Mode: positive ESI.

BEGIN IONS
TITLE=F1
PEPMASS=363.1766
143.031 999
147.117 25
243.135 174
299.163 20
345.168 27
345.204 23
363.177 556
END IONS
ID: Ranked ion formulas (unconfirmed): C18H28NaO6+ 0.10. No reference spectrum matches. RT = 17.3 min

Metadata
Instrument: Q Exactive HF
Preparation in this study: 1 L river water, solid-phase extraction on HLB disks, eluted with organic solvents, dried and resuspended in acetonitrile/water 10:90. LC-HRMS on Q Exactive HF, positive mode.
Extract: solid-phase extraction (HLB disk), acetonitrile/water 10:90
Method: LC-HRMS Q Exactive HF, positive mode
Material: river surface water
Setting: river, Luxembourg monitoring
Project: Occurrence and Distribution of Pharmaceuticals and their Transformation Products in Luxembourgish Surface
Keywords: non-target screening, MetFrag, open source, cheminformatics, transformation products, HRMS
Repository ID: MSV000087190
